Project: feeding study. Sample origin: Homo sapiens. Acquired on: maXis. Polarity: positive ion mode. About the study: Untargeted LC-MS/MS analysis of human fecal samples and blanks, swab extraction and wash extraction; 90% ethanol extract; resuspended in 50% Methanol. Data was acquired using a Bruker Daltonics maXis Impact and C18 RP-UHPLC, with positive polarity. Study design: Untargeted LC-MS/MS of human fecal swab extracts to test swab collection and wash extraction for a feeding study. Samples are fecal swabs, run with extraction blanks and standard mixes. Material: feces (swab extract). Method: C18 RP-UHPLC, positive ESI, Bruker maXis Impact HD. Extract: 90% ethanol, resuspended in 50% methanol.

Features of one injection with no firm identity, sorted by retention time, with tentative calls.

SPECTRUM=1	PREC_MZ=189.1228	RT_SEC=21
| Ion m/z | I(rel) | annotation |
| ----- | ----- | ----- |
| 112.075 | 100 | C6H10NO+ (loss of C2H7NO2) |
| 70.065 | 90 | C4H8N+ (loss of C4H9NO3) |
| 84.081 | 85 | C5H10N+ (loss of C3H7NO3) |
| 130.086 | 20 | C6H12NO2+ (loss of C2H5NO) |
| 184.013 | 13 |  |
| 181.995 | 12 |  |
| 94.065 | 12 | C6H8N+ (loss of C2H9NO3) |
| 189.123 | 11 | precursor |
| 128.071 | 9 | C6H10NO2+ (loss of C2H7NO) |
| 95.050 | 9 | C6H7O+ (loss of C2H10N2O2) |
| 82.065 | 8 | C5H8N+ (loss of C3H9NO3) |
| 115.051 | 8 |  |
| 166.001 | 8 |  |
| 127.087 | 7 | C6H11N2O+ (loss of C2H6O2) |
C8H17N2O3+; most likely C8H16N2O3 as [M+H]+. No structure assigned.
Ranked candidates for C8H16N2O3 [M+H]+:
  N-alpha-acetyllysine, CC(=O)NC(CCCCN)C(=O)O 0.06
  CC(=O)NCCCC(N)CC(=O)O 0.05
  other 0.89

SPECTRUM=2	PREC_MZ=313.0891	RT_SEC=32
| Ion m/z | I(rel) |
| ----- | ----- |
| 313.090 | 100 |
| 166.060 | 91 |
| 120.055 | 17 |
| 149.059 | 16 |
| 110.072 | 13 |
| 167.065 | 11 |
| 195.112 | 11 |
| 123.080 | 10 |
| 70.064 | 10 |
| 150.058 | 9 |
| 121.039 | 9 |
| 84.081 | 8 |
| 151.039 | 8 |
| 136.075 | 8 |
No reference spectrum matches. No formula scored well. Low-mass fragments fit 84.081 C5H10N+.

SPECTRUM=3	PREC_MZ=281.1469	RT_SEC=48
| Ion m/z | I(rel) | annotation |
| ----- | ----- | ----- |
| 136.075 | 100 | C8H10NO+ (loss of C6H11NO3) |
| 149.070 | 36 | C8H9N2O+ (loss of C6H12O3) |
| 91.055 | 18 | C7H7+ (loss of C7H14N2O4) |
| 119.049 | 15 | C8H7O+ (loss of C6H14N2O3) |
| 123.080 | 14 |  |
| 84.081 | 11 | C5H10N+ (loss of C9H11NO4) |
| 70.067 | 8 |  |
| 137.081 | 7 |  |
| 120.081 | 6 | C8H10N+ (loss of C6H11NO4) |
| 188.071 | 6 | C11H10NO2+ (loss of C3H11NO2) |
| 195.113 | 5 | C10H15N2O2+ (loss of C4H6O2) |
| 119.086 | 5 |  |
| 261.316 | 5 |  |
| 281.148 | 5 | precursor |
[M+H]+ of C14H20N2O4; probably Tyrosyl-Valine, CC(C)C(NC(=O)C(N)Cc1ccc(O)cc1)C(=O)O or a near isomer. This scan alone may not settle the call.
Ranked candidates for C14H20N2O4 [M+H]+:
  Tyrosyl-Valine, CC(C)C(NC(=O)C(N)Cc1ccc(O)cc1)C(=O)O 0.75
  other 0.25

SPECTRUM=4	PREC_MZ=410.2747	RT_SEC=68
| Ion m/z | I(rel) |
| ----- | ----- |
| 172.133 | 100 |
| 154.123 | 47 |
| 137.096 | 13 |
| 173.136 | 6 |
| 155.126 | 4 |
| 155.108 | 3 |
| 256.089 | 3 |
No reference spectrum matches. Candidate ion formulas, none certain: C19H40NO8+ 0.67. Under C19H40NO8+: peaks explained: 172.133 C9H18NO2+, 154.123 C9H16NO+, 137.096 C9H13O+.

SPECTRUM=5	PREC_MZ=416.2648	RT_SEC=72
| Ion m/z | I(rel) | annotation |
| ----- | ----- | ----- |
| 172.133 | 100 | C9H18NO2+ |
| 154.122 | 57 | C9H16NO+ |
| 137.095 | 16 | C9H13O+ |
| 173.136 | 11 |  |
| 155.125 | 7 |  |
| 155.108 | 3 |  |
| 119.084 | 3 |  |
Ion formula probably C21H38NO7+.

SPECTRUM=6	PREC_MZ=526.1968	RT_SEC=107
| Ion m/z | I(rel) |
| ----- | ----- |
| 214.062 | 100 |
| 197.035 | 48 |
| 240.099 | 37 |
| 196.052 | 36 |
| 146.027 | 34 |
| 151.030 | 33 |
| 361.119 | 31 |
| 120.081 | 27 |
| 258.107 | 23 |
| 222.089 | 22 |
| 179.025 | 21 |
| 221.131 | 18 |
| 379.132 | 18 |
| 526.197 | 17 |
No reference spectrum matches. Candidate ion formulas, none certain: C30H28N3O6+ 0.19. Low-mass fragments fit 120.081 C8H10N+. Possible markers: 120.081 (phenylalanine immonium).

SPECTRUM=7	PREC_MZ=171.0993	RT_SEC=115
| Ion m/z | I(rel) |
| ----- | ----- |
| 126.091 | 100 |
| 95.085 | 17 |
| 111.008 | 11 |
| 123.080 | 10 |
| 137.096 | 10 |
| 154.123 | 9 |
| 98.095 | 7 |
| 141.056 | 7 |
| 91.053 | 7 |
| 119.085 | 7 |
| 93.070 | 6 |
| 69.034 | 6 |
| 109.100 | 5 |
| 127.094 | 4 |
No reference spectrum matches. No formula scored well. Low-mass fragments fit 109.100 C8H13+, 95.085 C7H11+.

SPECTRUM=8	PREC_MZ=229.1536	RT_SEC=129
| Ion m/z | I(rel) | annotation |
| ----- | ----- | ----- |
| 194.117 | 100 | C11H16NO2+ (loss of H2O + NH3) |
| 154.122 | 81 | C9H16NO+ (loss of C2H5NO2) |
| 123.081 | 25 |  |
| 137.095 | 18 | C9H13O+ (loss of C2H8N2O2) |
| 212.037 | 13 |  |
| 95.086 | 11 | C7H11+ (loss of C4H10N2O3) |
| 119.088 | 10 |  |
| 128.950 | 10 |  |
| 138.129 | 10 |  |
| 100.037 | 10 |  |
| 121.099 | 10 |  |
| 143.070 | 9 | C7H11O3+ (loss of C4H10N2) |
| 156.082 | 8 |  |
| 136.950 | 8 |  |
C11H21N2O3+; most likely C11H20N2O3 as [M+H]+. No structure assigned. Likely class: Carboxylic acids and derivatives.
Ranked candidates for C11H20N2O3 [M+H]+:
  2-[1-[[(2-aminoacetyl)amino]methyl]cyclohexyl]acetic acid, NCC(=O)NCC1(CC(=O)O)CCCCC1 0.27
  other 0.73
